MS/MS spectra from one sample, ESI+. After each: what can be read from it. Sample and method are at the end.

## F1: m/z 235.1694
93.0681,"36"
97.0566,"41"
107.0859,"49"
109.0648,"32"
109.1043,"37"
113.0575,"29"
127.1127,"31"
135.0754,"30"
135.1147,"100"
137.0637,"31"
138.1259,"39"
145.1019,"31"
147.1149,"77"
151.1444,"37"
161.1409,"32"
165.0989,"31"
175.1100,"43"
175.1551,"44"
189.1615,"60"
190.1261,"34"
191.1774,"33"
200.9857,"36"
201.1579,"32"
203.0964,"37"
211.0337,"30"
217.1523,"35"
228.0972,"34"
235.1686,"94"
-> Best ion formula, uncertain: C15H23O2+. Some main peaks are unassigned, so the spectrum may be mixed. tR 3.9 min.

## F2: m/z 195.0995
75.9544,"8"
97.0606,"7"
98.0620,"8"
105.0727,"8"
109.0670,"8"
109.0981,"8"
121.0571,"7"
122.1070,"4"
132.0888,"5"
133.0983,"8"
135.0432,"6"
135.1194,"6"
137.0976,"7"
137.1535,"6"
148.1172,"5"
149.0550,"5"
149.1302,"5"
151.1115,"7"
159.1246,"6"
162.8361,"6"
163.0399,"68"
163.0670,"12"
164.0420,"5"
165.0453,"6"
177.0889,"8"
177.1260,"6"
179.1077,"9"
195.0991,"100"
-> Best ion formula, uncertain: C9H16NaO3+. This scan alone may not settle the call. tR 3.8 min.

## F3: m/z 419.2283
97.1008,"8" (C7H13+)
107.0867,"6"
111.0793,"11"
125.0961,"26" (C8H13O+)
157.0851,"25" (C8H13O3+)
171.1012,"25" (C9H15O3+)
172.1027,"6"
175.0965,"29" (C8H15O4+)
189.1120,"9" (C9H17O4+)
190.1178,"7"
213.1116,"50" (C11H17O4+)
214.1166,"11"
227.1279,"89" (C12H19O4+)
228.1310,"7"
231.1226,"100" (C11H19O5+)
232.1239,"14"
243.1300,"8"
245.1379,"94" (C12H21O5+)
246.1408,"12"
292.1324,"7"
383.2057,"34" (C20H31O7+ (2 H2O lost))
384.2068,"8"
385.2285,"6"
401.2171,"86" (C20H33O8+ (H2O lost))
402.2218,"16"
403.2206,"8"
417.2169,"8"
417.2619,"8"
-> Best ion formula, uncertain: C20H35O9+. tR 4.2 min.

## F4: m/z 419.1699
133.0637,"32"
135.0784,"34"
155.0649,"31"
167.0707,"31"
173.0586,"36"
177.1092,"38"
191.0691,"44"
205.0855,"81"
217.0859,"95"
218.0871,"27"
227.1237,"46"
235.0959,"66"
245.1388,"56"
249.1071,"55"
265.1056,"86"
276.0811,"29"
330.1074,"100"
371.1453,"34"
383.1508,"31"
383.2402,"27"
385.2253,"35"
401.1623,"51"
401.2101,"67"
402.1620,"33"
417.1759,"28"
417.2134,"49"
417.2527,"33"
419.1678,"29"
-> Ion formula C22H27O8+; adduct and structure open. tR 3.7 min.

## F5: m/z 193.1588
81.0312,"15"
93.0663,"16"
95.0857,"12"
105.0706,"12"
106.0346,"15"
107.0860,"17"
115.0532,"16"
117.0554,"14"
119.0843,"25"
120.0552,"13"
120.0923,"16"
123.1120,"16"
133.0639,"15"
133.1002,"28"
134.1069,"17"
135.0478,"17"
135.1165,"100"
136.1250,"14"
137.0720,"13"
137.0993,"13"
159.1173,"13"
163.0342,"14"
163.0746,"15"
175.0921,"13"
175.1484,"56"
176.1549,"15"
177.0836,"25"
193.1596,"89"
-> Ion formula C13H21O+; adduct and structure open. tR 3.9 min.

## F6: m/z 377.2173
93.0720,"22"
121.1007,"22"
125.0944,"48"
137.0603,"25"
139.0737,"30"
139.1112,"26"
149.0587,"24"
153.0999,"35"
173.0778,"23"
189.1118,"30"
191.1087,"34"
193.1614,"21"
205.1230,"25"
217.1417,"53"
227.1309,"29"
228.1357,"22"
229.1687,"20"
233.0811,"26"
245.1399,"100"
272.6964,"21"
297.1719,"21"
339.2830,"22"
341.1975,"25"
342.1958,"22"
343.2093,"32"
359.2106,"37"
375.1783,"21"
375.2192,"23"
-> Best ion formula, uncertain: C18H33O8+. This scan alone may not settle the call. tR 3.8 min.

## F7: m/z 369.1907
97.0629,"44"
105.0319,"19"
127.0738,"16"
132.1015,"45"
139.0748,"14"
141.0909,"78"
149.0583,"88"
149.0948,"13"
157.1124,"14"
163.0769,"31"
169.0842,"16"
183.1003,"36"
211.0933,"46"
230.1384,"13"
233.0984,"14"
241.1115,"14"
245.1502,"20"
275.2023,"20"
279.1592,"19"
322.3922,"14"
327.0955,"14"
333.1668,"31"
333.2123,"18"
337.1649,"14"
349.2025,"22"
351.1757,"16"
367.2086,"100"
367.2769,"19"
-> Neutral losses: CH4O to 337.1649, HCl to 333.2123. tR 4.0 min.

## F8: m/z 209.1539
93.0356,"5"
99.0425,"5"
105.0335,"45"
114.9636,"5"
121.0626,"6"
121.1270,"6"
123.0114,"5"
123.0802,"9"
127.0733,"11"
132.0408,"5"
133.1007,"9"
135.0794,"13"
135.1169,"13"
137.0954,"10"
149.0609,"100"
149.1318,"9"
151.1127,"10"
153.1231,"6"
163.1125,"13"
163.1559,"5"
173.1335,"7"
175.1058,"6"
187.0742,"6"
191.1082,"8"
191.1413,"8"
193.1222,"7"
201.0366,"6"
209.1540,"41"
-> Ion formula C13H21O2+; adduct and structure open. tR 3.7 min.

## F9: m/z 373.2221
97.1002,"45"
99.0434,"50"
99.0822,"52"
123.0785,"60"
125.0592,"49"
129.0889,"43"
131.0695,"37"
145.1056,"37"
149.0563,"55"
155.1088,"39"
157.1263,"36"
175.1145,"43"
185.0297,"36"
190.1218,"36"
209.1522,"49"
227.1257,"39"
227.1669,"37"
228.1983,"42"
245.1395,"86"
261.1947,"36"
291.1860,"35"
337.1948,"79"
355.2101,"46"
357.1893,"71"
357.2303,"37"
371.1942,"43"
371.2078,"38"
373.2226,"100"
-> Best ion formula, uncertain: C19H33O7+. This ion alone may not settle the call. Some main peaks are unassigned, so the spectrum may be mixed. tR 4.0 min.

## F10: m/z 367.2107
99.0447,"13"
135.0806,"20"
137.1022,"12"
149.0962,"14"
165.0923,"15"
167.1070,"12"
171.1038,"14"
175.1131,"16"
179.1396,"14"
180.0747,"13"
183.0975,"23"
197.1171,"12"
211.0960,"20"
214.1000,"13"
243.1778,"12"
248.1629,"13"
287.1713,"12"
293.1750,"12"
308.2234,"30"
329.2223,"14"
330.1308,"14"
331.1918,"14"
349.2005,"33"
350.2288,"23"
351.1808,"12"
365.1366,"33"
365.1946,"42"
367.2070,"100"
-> Neutral losses: H2O to 349.2005. Fragments with one fitting formula: 99.0447 C5H7O2+. tR 3.9 min.

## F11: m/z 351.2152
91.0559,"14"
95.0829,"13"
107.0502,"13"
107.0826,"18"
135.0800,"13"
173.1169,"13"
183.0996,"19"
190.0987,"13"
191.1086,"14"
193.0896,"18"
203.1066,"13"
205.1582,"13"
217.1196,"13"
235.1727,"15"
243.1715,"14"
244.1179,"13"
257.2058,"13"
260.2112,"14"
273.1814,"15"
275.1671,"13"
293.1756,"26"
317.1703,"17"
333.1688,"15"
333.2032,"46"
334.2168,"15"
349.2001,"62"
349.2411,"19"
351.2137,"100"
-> Neutral losses: H2O to 333.2032. Fragments with one fitting formula: 107.0502 C7H7O+. tR 4.1 min.

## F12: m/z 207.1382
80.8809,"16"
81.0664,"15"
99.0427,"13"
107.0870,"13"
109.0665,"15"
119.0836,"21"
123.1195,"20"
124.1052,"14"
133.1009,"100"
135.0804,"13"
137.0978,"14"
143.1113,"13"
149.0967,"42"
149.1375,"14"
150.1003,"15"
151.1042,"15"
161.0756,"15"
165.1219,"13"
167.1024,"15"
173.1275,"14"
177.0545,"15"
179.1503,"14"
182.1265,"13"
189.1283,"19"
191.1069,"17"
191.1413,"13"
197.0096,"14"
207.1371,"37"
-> Ion formula C13H19O2+; adduct and structure open. Some main peaks are unassigned, so the spectrum may be mixed. tR 3.7 min.

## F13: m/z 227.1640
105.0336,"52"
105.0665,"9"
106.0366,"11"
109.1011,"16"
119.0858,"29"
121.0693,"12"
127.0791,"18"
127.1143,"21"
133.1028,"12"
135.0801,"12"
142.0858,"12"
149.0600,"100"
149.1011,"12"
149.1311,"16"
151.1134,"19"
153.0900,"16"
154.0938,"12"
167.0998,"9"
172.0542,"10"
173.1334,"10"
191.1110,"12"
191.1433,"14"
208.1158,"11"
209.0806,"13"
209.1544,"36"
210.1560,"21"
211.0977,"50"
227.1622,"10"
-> Best ion formula, uncertain: C13H23O3+. This scan alone may not settle the call. Some main peaks are unassigned, so the spectrum may be mixed. tR 3.6 min.

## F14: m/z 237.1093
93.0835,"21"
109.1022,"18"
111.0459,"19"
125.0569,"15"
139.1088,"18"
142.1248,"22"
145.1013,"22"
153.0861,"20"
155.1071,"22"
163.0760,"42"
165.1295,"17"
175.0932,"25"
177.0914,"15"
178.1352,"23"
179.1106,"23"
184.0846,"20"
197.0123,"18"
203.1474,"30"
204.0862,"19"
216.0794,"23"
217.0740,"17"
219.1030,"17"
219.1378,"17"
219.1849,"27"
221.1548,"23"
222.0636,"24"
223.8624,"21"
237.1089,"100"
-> Ion formula C11H18NaO4+; adduct and structure open. This ion alone may not settle the call. Some main peaks are unassigned, so the spectrum may be mixed. tR 3.9 min.

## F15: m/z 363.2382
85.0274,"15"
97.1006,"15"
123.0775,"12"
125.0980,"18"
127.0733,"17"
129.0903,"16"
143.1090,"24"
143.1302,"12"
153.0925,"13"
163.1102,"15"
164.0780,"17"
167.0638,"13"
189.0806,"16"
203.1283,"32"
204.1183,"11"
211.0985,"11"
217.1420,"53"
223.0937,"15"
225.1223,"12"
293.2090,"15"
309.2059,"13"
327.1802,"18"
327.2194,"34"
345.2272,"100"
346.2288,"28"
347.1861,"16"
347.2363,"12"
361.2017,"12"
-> Neutral losses: H2O to 345.2272, 3 H2O to 309.2059. Fragments with one fitting formula: 97.1006 C7H13+. tR 3.8 min.

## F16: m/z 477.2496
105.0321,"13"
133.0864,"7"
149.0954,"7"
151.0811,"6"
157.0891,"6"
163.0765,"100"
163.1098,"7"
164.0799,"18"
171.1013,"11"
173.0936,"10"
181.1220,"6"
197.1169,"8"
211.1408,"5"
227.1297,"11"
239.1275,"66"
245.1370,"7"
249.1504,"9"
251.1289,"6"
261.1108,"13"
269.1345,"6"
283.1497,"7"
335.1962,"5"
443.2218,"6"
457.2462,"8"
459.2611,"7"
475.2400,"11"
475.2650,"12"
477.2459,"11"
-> Ion formula C26H37O8+; adduct and structure open. This ion alone may not settle the call. tR 4.1 min.

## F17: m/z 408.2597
111.0780,"16"
125.0964,"7" (C8H13O+)
129.0974,"5"
157.0868,"11" (C8H13O3+)
161.0936,"6"
161.1384,"5"
167.1123,"5"
175.0996,"7"
175.1183,"5"
181.1325,"5"
203.1281,"8" (C10H19O4+)
207.1018,"9" (C12H15O3+)
209.1107,"6"
213.1123,"14" (C11H17O4+)
217.1427,"13" (C11H21O4+)
217.2000,"5"
227.1265,"11"
231.1233,"12" (C11H19O5+)
231.1554,"6"
245.1397,"26" (C12H21O5+)
355.2131,"35" (C19H31O6+ (2 H2O + NH3 lost))
371.2056,"7"
373.2220,"100" (C19H33O7+ (H2O + NH3 lost))
374.2263,"18"
389.2157,"6"
391.2296,"12"
393.2218,"7"
406.2288,"7"
-> Best ion formula, uncertain: C19H38NO8+. This ion alone may not settle the call. (p = 0.70). tR 4.0 min.

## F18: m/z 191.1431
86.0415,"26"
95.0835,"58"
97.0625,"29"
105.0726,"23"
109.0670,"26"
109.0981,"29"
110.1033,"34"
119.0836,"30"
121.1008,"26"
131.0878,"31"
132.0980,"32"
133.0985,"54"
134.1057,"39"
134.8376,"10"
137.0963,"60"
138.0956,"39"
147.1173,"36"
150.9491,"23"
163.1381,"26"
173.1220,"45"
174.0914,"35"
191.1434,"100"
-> Best ion formula, uncertain: C13H19O+. Some main peaks are unassigned, so the spectrum may be mixed. tR 3.6 min.

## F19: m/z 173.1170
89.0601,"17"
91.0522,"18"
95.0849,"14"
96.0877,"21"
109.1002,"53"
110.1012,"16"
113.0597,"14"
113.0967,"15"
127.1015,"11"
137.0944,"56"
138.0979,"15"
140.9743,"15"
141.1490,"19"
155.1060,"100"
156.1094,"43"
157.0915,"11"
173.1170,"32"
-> Ion formula C9H17O3+; adduct and structure open. This scan alone may not settle the call. tR 3.8 min.

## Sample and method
Organism or sample type: Homo sapiens
MS platform: maXis
Study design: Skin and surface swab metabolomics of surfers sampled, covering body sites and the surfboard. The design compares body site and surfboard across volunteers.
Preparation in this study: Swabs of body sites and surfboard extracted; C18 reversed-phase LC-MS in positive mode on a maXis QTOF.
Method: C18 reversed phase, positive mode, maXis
Material: surfboard surface swab
Dataset: Surferbiome Ireland
Tags: surfer, american gut
MassIVE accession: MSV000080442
